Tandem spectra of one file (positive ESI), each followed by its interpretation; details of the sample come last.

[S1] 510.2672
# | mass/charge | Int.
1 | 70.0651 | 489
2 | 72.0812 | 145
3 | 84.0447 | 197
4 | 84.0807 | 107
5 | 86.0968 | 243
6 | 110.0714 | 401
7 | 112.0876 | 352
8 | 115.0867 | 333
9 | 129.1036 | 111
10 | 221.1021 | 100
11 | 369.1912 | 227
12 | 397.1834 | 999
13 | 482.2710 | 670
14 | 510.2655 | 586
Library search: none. No confident formula. Low-mass fragments fit 115.0867 C5H11N2O+, 110.0714 C5H8N3+, 86.0968 C5H12N+, 84.0807 C5H10N+, 84.0447 C4H6NO+, 72.0812 C4H10N+, 70.0651 C4H8N+. Retention time: 7.2 min. Collision energy 32.

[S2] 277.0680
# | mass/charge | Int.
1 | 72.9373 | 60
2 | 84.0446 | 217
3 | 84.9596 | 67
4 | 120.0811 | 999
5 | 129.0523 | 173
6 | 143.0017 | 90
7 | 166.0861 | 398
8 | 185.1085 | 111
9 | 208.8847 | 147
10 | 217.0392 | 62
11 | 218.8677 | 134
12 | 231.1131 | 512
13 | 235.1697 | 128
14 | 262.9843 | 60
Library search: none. No confident formula. Low-mass fragments fit 84.0446 C4H6NO+. The spectrum may be mixed. Retention time: 7.2 min. Collision energy 32.

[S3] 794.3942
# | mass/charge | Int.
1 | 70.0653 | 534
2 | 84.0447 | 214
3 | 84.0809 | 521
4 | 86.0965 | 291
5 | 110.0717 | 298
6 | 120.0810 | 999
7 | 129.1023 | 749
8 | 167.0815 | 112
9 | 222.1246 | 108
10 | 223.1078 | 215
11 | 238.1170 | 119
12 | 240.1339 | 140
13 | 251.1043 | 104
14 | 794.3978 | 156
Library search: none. No confident formula. Low-mass fragments fit 167.0815 C8H11N2O2+, 129.1023 C6H13N2O+, 120.0810 C8H10N+, 110.0717 C5H8N3+, 86.0965 C5H12N+, 84.0809 C5H10N+, 84.0447 C4H6NO+, 70.0653 C4H8N+. The spectrum may be mixed. Retention time: 7.2 min. Collision energy 32.

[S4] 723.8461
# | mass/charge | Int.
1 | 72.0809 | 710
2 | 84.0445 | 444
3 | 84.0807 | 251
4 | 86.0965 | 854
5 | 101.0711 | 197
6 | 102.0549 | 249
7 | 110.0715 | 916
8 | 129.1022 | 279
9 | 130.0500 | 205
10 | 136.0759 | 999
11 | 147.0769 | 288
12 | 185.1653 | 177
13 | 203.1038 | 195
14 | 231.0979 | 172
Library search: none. No confident formula. Low-mass fragments fit 147.0769 C5H11N2O3+, 136.0759 C8H10NO+, 130.0500 C5H8NO3+, 129.1022 C6H13N2O+, 110.0715 C5H8N3+, 102.0549 C4H8NO2+, 101.0711 C4H9N2O+, 86.0965 C5H12N+, 84.0807 C5H10N+, 84.0445 C4H6NO+, 72.0809 C4H10N+. The spectrum may be mixed. Retention time: 7.2 min. Collision energy 32.

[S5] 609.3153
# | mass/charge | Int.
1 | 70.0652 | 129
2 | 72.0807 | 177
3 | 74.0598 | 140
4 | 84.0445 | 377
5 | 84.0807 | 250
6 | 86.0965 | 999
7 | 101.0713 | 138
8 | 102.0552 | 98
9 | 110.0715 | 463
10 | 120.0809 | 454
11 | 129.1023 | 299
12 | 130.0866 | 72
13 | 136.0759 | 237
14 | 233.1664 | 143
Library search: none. No confident formula. Low-mass fragments fit 136.0759 C8H10NO+, 130.0866 C6H12NO2+, 129.1023 C6H13N2O+, 120.0809 C8H10N+, 110.0715 C5H8N3+, 102.0552 C4H8NO2+, 101.0713 C4H9N2O+, 86.0965 C5H12N+, 84.0807 C5H10N+, 84.0445 C4H6NO+, 74.0598 C3H8NO+, 72.0807 C4H10N+, 70.0652 C4H8N+. The spectrum may be mixed. Retention time: 7.3 min. Collision energy 32.

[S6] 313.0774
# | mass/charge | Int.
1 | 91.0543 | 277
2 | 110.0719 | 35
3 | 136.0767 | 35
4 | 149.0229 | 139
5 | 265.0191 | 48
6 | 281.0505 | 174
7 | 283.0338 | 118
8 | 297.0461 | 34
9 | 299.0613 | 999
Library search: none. No confident formula. Low-mass fragments fit 91.0543 C7H7+. The spectrum may be mixed. Retention time: 7.3 min. Collision energy 32.

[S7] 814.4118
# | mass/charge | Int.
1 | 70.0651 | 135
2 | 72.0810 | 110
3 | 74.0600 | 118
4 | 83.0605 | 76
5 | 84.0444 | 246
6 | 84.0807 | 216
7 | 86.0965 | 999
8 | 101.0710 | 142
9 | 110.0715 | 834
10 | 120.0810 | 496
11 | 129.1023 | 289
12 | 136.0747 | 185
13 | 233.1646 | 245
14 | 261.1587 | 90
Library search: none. No confident formula. Low-mass fragments fit 129.1023 C6H13N2O+, 120.0810 C8H10N+, 110.0715 C5H8N3+, 101.0710 C4H9N2O+, 86.0965 C5H12N+, 84.0807 C5H10N+, 84.0444 C4H6NO+, 83.0605 C4H7N2+, 74.0600 C3H8NO+, 72.0810 C4H10N+, 70.0651 C4H8N+. Retention time: 7.3 min. Collision energy 32.

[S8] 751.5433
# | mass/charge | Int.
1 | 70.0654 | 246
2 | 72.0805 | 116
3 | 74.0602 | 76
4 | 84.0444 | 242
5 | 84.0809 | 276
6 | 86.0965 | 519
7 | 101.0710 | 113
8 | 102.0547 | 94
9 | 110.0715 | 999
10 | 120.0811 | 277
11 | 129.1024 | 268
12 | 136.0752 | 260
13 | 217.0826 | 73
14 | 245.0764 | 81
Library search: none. No confident formula. Low-mass fragments fit 129.1024 C6H13N2O+, 120.0811 C8H10N+, 110.0715 C5H8N3+, 102.0547 C4H8NO2+, 101.0710 C4H9N2O+, 86.0965 C5H12N+, 84.0809 C5H10N+, 84.0444 C4H6NO+, 74.0602 C3H8NO+, 72.0805 C4H10N+, 70.0654 C4H8N+. The spectrum may be mixed. Retention time: 7.3 min. Collision energy 32.

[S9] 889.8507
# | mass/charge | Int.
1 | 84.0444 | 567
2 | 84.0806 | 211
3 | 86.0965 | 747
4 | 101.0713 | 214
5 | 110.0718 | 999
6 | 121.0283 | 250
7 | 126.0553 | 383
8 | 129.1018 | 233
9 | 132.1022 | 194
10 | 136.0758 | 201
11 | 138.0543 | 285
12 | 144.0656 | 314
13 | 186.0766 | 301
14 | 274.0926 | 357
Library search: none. No confident formula. Low-mass fragments fit 144.0656 C6H10NO3+, 136.0758 C8H10NO+, 132.1022 C6H14NO2+, 126.0553 C6H8NO2+, 101.0713 C4H9N2O+, 86.0965 C5H12N+, 84.0806 C5H10N+, 84.0444 C4H6NO+. The spectrum may be mixed. Retention time: 7.3 min. Collision energy 32.

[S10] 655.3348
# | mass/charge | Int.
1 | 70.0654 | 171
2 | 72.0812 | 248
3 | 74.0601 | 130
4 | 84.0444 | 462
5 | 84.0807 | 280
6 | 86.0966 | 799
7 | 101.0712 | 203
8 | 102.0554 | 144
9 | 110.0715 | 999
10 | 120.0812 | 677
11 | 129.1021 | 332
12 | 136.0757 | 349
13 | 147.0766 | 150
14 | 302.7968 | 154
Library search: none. No confident formula. Low-mass fragments fit 147.0766 C5H11N2O3+, 136.0757 C8H10NO+, 129.1021 C6H13N2O+, 120.0812 C8H10N+, 110.0715 C5H8N3+, 102.0554 C4H8NO2+, 101.0712 C4H9N2O+, 86.0966 C5H12N+, 84.0807 C5H10N+, 84.0444 C4H6NO+, 74.0601 C3H8NO+, 72.0812 C4H10N+, 70.0654 C4H8N+. The spectrum may be mixed. Retention time: 7.3 min. Collision energy 32.

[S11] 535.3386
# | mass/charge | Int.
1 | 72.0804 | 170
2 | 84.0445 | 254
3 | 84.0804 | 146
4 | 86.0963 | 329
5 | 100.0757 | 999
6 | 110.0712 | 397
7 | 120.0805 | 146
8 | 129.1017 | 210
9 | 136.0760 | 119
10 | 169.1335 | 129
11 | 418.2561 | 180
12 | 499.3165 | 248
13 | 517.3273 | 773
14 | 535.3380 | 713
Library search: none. Formula candidates: C30H43N6O3+ (84% of fragment height). Mass differences fit H2O to 517.3273, 2 H2O to 499.3165. Low-mass fragments fit 169.1335 C9H17N2O+, 136.0760 C8H10NO+, 120.0805 C8H10N+, 110.0712 C5H8N3+, 100.0757 C5H10NO+, 86.0963 C5H12N+, 84.0804 C5H10N+, 84.0445 C4H6NO+, 72.0804 C4H10N+. Retention time: 7.4 min. Collision energy 32.

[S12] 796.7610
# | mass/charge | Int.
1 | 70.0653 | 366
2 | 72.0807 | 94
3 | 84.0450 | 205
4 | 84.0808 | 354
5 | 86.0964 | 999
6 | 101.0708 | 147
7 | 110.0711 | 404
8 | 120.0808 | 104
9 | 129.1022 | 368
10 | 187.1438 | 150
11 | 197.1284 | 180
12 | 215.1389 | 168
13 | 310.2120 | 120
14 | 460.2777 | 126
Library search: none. No confident formula. Low-mass fragments fit 129.1022 C6H13N2O+, 120.0808 C8H10N+, 110.0711 C5H8N3+, 101.0708 C4H9N2O+, 86.0964 C5H12N+, 84.0808 C5H10N+, 84.0450 C4H6NO+, 72.0807 C4H10N+, 70.0653 C4H8N+. The spectrum may be mixed. Retention time: 7.4 min. Collision energy 32.

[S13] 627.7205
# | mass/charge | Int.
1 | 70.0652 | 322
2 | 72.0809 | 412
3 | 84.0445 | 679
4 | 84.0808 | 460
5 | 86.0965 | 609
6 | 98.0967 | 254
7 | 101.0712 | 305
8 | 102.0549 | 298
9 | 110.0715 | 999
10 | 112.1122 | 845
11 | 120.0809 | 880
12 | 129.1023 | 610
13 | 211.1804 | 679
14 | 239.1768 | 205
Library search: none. No confident formula. Low-mass fragments fit 129.1023 C6H13N2O+, 120.0809 C8H10N+, 112.1122 C7H14N+, 110.0715 C5H8N3+, 102.0549 C4H8NO2+, 101.0712 C4H9N2O+, 98.0967 C6H12N+, 86.0965 C5H12N+, 84.0808 C5H10N+, 84.0445 C4H6NO+, 72.0809 C4H10N+, 70.0652 C4H8N+. The spectrum may be mixed. Retention time: 7.4 min. Collision energy 32.

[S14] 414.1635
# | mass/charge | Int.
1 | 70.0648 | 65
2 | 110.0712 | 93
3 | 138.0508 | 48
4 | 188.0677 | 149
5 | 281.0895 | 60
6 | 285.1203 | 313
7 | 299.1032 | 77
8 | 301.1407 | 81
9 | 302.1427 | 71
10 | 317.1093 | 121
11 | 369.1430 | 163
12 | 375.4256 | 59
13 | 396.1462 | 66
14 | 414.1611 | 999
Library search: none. Formula candidates: C19H25N3NaO6+ (62% of fragment height). Mass differences fit CH3NO to 369.1430, C5H7NO3 to 285.1203. Low-mass fragments fit 110.0712 C5H8N3+, 70.0648 C4H8N+. Retention time: 7.4 min. Collision energy 32.

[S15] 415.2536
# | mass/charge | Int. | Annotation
1 | 89.0597 | 999 | C4H9O2+
2 | 108.9278 | 69 | 
3 | 110.0729 | 81 | 
4 | 133.0859 | 712 | C6H13O3+
5 | 173.1300 | 64 | 
6 | 177.1119 | 140 | C8H17O4+
7 | 215.8895 | 72 | 
8 | 302.7954 | 144 | 
9 | 370.1474 | 76 | 
10 | 375.4193 | 114 | 
11 | 415.2591 | 110 | C18H39O10+ (precursor)
[M+H]+ of C18H38O10, probably Nonaethylene glycol, OCCOCCOCCOCCOCCOCCOCCOCCOCCO. Likely class: Organooxygen compounds. Estimated probability 0.89. Retention time: 7.4 min. Collision energy 32.
Chance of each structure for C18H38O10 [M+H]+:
89% Nonaethylene glycol, OCCOCCOCCOCCOCCOCCOCCOCCOCCO
11% not listed

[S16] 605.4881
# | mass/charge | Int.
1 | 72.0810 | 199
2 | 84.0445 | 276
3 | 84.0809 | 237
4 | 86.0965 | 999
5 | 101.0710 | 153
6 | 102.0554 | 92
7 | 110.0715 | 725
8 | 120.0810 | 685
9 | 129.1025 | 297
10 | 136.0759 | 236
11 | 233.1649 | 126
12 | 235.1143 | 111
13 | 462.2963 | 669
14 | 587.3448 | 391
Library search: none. No confident formula. Low-mass fragments fit 136.0759 C8H10NO+, 129.1025 C6H13N2O+, 120.0810 C8H10N+, 110.0715 C5H8N3+, 102.0554 C4H8NO2+, 101.0710 C4H9N2O+, 86.0965 C5H12N+, 84.0809 C5H10N+, 84.0445 C4H6NO+, 72.0810 C4H10N+. The spectrum may be mixed. Retention time: 7.4 min. Collision energy 32.

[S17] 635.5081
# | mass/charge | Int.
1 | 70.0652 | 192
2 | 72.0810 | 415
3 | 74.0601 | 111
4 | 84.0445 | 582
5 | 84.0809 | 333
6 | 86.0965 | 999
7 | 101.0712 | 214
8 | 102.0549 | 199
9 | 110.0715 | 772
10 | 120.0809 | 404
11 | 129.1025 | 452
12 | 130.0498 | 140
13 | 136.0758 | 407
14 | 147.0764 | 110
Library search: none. No confident formula. Low-mass fragments fit 147.0764 C5H11N2O3+, 136.0758 C8H10NO+, 130.0498 C5H8NO3+, 129.1025 C6H13N2O+, 120.0809 C8H10N+, 110.0715 C5H8N3+, 102.0549 C4H8NO2+, 101.0712 C4H9N2O+, 86.0965 C5H12N+, 84.0809 C5H10N+, 84.0445 C4H6NO+, 74.0601 C3H8NO+, 72.0810 C4H10N+, 70.0652 C4H8N+. The spectrum may be mixed. Retention time: 7.4 min. Collision energy 32.

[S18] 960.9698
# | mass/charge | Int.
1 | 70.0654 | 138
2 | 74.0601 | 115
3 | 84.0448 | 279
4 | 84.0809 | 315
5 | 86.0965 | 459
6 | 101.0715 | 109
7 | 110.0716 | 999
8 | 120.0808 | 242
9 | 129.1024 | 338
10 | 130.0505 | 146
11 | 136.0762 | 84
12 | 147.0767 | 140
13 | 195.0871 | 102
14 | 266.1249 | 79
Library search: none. No confident formula. Low-mass fragments fit 147.0767 C5H11N2O3+, 136.0762 C8H10NO+, 130.0505 C5H8NO3+, 129.1024 C6H13N2O+, 120.0808 C8H10N+, 110.0716 C5H8N3+, 101.0715 C4H9N2O+, 86.0965 C5H12N+, 84.0809 C5H10N+, 84.0448 C4H6NO+, 74.0601 C3H8NO+, 70.0654 C4H8N+. The spectrum may be mixed. Retention time: 7.4 min. Collision energy 32.

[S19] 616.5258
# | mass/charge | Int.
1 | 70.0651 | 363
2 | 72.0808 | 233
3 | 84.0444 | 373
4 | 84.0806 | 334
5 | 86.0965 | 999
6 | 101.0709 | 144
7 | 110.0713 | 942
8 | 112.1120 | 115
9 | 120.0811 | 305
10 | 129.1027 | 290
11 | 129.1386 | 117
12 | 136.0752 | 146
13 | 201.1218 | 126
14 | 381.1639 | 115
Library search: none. Formula candidates: C34H70N3O6+ (84% of fragment height). Low-mass fragments fit 129.1386 C7H17N2+, 129.1027 C6H13N2O+, 120.0811 C8H10N+, 112.1120 C7H14N+, 110.0713 C5H8N3+, 101.0709 C4H9N2O+, 86.0965 C5H12N+, 84.0806 C5H10N+, 84.0444 C4H6NO+, 72.0808 C4H10N+, 70.0651 C4H8N+. The spectrum may be mixed. Retention time: 7.5 min. Collision energy 32.

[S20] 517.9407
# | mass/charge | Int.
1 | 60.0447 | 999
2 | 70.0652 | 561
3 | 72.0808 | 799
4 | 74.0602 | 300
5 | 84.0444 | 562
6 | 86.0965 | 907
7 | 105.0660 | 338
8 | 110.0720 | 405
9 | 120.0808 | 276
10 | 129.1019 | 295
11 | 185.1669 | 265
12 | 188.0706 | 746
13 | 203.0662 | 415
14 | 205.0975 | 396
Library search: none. No confident formula. Low-mass fragments fit 120.0808 C8H10N+, 105.0660 C3H9N2O2+, 86.0965 C5H12N+, 84.0444 C4H6NO+, 74.0602 C3H8NO+, 72.0808 C4H10N+, 70.0652 C4H8N+, 60.0447 C2H6NO+. The spectrum may be mixed. Retention time: 7.5 min. Collision energy 32.

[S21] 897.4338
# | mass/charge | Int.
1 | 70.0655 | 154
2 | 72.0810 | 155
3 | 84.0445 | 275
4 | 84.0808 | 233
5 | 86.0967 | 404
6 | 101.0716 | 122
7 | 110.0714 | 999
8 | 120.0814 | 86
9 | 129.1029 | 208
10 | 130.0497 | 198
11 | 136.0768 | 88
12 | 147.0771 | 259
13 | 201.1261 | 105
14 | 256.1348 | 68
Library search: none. No confident formula. Low-mass fragments fit 147.0771 C5H11N2O3+, 130.0497 C5H8NO3+, 129.1029 C6H13N2O+, 120.0814 C8H10N+, 110.0714 C5H8N3+, 101.0716 C4H9N2O+, 86.0967 C5H12N+, 84.0808 C5H10N+, 84.0445 C4H6NO+, 72.0810 C4H10N+, 70.0655 C4H8N+. Retention time: 7.5 min. Collision energy 32.

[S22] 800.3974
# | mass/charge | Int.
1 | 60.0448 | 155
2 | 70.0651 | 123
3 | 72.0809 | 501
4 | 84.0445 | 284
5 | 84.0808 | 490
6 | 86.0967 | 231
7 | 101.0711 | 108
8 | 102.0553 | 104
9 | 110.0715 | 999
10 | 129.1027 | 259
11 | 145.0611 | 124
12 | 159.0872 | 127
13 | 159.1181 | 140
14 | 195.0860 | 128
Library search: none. No confident formula. Low-mass fragments fit 145.0611 C5H9N2O3+, 129.1027 C6H13N2O+, 110.0715 C5H8N3+, 102.0553 C4H8NO2+, 101.0711 C4H9N2O+, 86.0967 C5H12N+, 84.0808 C5H10N+, 84.0445 C4H6NO+, 72.0809 C4H10N+, 70.0651 C4H8N+, 60.0448 C2H6NO+. The spectrum may be mixed. Retention time: 7.5 min. Collision energy 32.

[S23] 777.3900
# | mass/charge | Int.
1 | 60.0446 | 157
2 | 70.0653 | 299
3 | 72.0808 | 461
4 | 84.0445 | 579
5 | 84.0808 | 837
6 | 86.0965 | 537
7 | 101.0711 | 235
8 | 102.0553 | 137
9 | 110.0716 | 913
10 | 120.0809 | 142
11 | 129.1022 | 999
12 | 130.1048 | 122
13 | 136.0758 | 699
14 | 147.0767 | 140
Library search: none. No confident formula. Low-mass fragments fit 147.0767 C5H11N2O3+, 136.0758 C8H10NO+, 129.1022 C6H13N2O+, 120.0809 C8H10N+, 110.0716 C5H8N3+, 102.0553 C4H8NO2+, 101.0711 C4H9N2O+, 86.0965 C5H12N+, 84.0808 C5H10N+, 84.0445 C4H6NO+, 72.0808 C4H10N+, 70.0653 C4H8N+, 60.0446 C2H6NO+. The spectrum may be mixed. Retention time: 7.5 min. Collision energy 32.

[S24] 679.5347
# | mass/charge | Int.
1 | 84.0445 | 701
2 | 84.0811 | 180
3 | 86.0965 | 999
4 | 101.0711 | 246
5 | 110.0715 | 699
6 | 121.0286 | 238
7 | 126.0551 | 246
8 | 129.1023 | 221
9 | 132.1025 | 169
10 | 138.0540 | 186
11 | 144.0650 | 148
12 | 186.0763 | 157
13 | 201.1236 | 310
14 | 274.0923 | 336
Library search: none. No confident formula. Low-mass fragments fit 132.1025 C6H14NO2+, 129.1023 C6H13N2O+, 126.0551 C6H8NO2+, 110.0715 C5H8N3+, 101.0711 C4H9N2O+, 86.0965 C5H12N+, 84.0811 C5H10N+, 84.0445 C4H6NO+. The spectrum may be mixed. Retention time: 7.5 min. Collision energy 32.

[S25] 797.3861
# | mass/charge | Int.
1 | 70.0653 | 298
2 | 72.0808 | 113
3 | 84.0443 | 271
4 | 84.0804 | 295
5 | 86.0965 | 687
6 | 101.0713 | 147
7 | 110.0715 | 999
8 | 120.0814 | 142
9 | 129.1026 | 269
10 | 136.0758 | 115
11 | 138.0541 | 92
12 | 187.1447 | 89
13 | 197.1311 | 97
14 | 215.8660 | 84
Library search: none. No confident formula. Low-mass fragments fit 136.0758 C8H10NO+, 129.1026 C6H13N2O+, 120.0814 C8H10N+, 110.0715 C5H8N3+, 101.0713 C4H9N2O+, 86.0965 C5H12N+, 84.0804 C5H10N+, 84.0443 C4H6NO+, 72.0808 C4H10N+, 70.0653 C4H8N+. The spectrum may be mixed. Retention time: 7.5 min. Collision energy 32.

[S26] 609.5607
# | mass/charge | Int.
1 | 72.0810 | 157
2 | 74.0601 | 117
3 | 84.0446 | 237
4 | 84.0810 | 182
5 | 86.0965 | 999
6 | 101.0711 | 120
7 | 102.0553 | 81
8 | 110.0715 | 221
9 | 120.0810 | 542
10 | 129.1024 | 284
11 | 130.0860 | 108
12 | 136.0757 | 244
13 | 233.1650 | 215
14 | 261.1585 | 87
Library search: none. No confident formula. Low-mass fragments fit 136.0757 C8H10NO+, 130.0860 C6H12NO2+, 129.1024 C6H13N2O+, 120.0810 C8H10N+, 110.0715 C5H8N3+, 102.0553 C4H8NO2+, 101.0711 C4H9N2O+, 86.0965 C5H12N+, 84.0810 C5H10N+, 84.0446 C4H6NO+, 74.0601 C3H8NO+, 72.0810 C4H10N+. The spectrum may be mixed. Retention time: 7.5 min. Collision energy 32.

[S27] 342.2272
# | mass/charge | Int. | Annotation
1 | 70.0654 | 195 | C4H8N+
2 | 71.0497 | 65 | C4H7O+
3 | 85.0284 | 237 | C4H5O2+
4 | 86.0962 | 80 | C5H12N+
5 | 95.0857 | 141 | C7H11+
6 | 121.1003 | 93 | C9H13+
7 | 135.1168 | 105 | C10H15+
8 | 145.1028 | 101 | 
9 | 145.9675 | 51 | 
10 | 163.1119 | 115 | C11H15O+
11 | 183.1510 | 85 | 
12 | 211.1449 | 85 | 
13 | 229.1545 | 343 | 
14 | 342.2298 | 999 | C18H32NO5+ (precursor)
The ion is C18H32NO5+. Likely class: Fatty Acyls. A better scan would help confirm this. Estimated probability 0.97. Retention time: 7.5 min. Collision energy 32.

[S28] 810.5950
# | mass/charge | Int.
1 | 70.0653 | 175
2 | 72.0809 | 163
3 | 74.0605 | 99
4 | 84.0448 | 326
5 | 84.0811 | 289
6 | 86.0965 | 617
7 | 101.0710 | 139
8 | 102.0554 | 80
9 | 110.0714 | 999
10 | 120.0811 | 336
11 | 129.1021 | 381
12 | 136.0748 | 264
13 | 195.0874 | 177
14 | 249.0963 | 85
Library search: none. No confident formula. Low-mass fragments fit 129.1021 C6H13N2O+, 120.0811 C8H10N+, 110.0714 C5H8N3+, 102.0554 C4H8NO2+, 101.0710 C4H9N2O+, 86.0965 C5H12N+, 84.0811 C5H10N+, 84.0448 C4H6NO+, 74.0605 C3H8NO+, 72.0809 C4H10N+, 70.0653 C4H8N+. The spectrum may be mixed. Retention time: 7.5 min. Collision energy 32.

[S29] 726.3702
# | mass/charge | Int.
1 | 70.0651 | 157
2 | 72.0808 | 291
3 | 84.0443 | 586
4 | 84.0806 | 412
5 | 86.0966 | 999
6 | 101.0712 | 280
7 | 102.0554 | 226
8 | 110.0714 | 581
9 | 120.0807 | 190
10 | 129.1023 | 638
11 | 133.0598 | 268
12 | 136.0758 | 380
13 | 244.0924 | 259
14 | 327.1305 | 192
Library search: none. No confident formula. Low-mass fragments fit 136.0758 C8H10NO+, 129.1023 C6H13N2O+, 120.0807 C8H10N+, 110.0714 C5H8N3+, 102.0554 C4H8NO2+, 101.0712 C4H9N2O+, 86.0966 C5H12N+, 84.0806 C5H10N+, 84.0443 C4H6NO+, 72.0808 C4H10N+, 70.0651 C4H8N+. The spectrum may be mixed. Retention time: 7.6 min. Collision energy 32.

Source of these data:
Organism: Homo sapiens
Instrument: Thermo Q Exactive HF-X Orbitrap
Study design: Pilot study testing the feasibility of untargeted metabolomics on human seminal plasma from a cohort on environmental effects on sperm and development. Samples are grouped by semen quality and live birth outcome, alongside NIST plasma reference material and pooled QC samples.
Birth outcome: Live birth
Material: seminal plasma
Clinical group: low semen quality
This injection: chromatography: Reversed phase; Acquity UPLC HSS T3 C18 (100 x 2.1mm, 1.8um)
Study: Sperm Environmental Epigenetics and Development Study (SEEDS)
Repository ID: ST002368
